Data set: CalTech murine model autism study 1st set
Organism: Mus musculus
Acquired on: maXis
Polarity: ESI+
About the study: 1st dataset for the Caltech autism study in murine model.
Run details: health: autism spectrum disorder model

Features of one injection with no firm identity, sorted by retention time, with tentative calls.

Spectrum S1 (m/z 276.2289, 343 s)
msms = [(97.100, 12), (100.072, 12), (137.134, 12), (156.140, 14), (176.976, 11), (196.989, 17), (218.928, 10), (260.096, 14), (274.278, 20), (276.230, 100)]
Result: Tentative composition C16H31NNaO+. Another ion of the same compound would help confirm this.

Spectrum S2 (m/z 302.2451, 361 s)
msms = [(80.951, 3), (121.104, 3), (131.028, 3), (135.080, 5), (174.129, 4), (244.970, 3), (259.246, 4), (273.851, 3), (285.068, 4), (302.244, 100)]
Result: Ion formula C18H33NNaO+; adduct and structure open. Another ion of the same compound would help confirm this.

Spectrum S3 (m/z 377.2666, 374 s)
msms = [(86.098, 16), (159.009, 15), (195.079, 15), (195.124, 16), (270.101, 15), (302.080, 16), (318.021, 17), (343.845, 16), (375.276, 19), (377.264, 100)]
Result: Tentative composition C21H38NaO4+. Another ion of the same compound would help confirm this. Much of the strong signal is not assigned to this ion.

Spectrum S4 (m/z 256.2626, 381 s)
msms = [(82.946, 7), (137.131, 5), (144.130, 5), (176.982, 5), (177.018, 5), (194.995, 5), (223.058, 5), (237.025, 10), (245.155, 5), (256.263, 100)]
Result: Tentative composition C16H34NO+. A better scan would help confirm this.

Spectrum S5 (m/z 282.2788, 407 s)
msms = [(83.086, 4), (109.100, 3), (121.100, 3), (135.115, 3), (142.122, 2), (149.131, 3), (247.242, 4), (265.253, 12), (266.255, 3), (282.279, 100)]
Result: Likely formula C18H35NO ([M+H]+, ion C18H36NO+). Class: Fatty Acyls. Confidence 0.87.
Fragment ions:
83.086 = C6H11+
109.100 = C8H13+
121.100 = C9H13+
142.122 = C8H16NO+
149.131 = C11H17+
247.242 = C18H31+
265.253 = C18H33O+
282.279 = C18H36NO+ (precursor)

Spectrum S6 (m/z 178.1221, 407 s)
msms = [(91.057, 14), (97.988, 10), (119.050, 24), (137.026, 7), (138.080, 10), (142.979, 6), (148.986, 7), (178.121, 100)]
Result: Ion formula C11H16NO+; adduct and structure open. A better scan would help confirm this.

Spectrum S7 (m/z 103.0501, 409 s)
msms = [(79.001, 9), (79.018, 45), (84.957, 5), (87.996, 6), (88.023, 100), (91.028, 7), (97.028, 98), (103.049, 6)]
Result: Tentative composition C3H7N2O2+. A better scan would help confirm this. Much of the strong signal is not assigned to this ion.

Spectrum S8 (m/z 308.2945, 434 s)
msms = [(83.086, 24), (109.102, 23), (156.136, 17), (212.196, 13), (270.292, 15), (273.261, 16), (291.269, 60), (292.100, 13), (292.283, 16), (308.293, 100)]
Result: Tentative composition C20H38NO+.

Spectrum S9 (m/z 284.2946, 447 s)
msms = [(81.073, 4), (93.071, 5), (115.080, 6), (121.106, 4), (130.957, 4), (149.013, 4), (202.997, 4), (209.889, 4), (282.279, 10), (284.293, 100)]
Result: Likely formula C18H37NO ([M+H]+, ion C18H38NO+).

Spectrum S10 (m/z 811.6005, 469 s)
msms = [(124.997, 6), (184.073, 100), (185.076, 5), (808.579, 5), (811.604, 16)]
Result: Probably PC 38:4, C46H84NO8P, as [M+H]+. The selected precursor is its M+1 isotope peak. Confidence 0.71.

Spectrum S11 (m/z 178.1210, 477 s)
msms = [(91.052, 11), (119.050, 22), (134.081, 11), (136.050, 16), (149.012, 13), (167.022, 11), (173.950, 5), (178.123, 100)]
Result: No formula scored well. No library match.

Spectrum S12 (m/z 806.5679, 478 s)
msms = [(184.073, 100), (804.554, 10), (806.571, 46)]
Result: Tentatively the lipid PC O-38:7;O (C46H80NO8P, [M+H]+). Another ion of the same compound would help confirm this. Confidence 0.62.
Fragment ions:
184.073 = C5H15NO4P+
806.571 = C46H81NO8P+ (precursor)

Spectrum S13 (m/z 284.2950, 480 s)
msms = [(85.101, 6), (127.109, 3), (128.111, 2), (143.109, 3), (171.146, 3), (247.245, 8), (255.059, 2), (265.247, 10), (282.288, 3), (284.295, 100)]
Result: Tentative composition C18H38NO+. A better scan would help confirm this.

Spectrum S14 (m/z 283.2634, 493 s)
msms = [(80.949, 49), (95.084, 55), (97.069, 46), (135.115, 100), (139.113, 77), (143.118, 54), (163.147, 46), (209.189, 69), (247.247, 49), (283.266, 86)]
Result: No formula scored well. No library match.

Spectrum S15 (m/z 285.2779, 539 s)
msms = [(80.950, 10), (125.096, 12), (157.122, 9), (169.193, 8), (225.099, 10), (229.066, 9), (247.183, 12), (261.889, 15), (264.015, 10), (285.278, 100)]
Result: Tentative composition C18H37O2+. A better scan would help confirm this.

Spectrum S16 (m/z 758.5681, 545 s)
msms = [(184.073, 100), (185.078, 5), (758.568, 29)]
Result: Tentatively the lipid PC 34:2 (C42H80NO8P, [M+H]+). Confidence 0.54.
Fragment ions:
184.073 = C5H15NO4P+
758.568 = C42H81NO8P+ (precursor)

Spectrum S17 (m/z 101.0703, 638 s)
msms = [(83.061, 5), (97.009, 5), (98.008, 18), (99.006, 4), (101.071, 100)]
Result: Tentative composition C4H9N2O+.

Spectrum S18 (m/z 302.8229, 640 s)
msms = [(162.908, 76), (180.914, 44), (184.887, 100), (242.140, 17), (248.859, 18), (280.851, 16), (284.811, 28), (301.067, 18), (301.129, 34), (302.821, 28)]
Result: Likely inorganic or metal-containing ion. Confidence 0.65.

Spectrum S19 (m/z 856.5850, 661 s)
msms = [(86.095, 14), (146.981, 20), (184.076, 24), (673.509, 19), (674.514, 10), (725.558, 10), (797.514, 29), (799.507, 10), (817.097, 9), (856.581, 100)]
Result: Tentative composition C50H83NO8P+.

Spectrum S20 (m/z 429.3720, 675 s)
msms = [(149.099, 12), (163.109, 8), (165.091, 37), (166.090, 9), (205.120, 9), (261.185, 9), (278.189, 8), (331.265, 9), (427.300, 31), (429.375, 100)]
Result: By mass alone: 165.091 C10H13O2+. No formula scored well. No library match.

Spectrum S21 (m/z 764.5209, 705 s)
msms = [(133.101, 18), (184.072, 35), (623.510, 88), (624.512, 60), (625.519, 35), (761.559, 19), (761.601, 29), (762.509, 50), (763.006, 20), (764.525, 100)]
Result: Tentative composition C43H75NO8P+.

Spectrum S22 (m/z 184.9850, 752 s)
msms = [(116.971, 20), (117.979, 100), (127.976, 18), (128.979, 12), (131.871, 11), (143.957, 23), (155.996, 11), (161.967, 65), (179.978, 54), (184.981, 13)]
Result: Likely inorganic or metal-containing ion. Confidence 0.80.

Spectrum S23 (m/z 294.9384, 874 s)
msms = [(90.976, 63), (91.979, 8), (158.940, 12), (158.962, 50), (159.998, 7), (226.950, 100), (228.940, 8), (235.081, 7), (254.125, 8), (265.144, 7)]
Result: Likely salt cluster ion: C4O4F6Na3+. Confidence 0.97.

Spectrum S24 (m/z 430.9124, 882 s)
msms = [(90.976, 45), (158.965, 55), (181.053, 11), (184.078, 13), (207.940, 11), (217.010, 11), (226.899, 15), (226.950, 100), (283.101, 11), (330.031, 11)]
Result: Likely inorganic or metal-containing ion. A better scan would help confirm this. Confidence 0.78.

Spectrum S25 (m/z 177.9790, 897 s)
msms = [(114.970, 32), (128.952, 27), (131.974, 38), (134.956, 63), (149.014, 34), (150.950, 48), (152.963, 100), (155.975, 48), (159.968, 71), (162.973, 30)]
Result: Likely inorganic or metal-containing ion. Confidence 0.65.

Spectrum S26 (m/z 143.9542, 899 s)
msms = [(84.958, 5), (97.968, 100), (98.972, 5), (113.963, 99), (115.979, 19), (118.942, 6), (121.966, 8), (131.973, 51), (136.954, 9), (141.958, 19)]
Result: Likely inorganic or metal-containing ion. Confidence 0.80.

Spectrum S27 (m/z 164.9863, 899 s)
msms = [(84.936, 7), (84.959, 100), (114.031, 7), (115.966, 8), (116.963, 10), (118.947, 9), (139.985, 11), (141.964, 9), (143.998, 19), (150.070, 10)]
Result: Likely inorganic or metal-containing ion. Confidence 0.65.

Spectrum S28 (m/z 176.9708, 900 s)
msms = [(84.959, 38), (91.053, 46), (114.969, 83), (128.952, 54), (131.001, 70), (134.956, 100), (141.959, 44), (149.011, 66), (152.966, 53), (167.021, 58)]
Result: Likely inorganic or metal-containing ion. Confidence 0.65.

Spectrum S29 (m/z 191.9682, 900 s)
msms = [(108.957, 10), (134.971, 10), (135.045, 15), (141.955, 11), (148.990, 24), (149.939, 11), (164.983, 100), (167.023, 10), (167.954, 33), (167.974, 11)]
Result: Likely inorganic or metal-containing ion. Confidence 0.65.
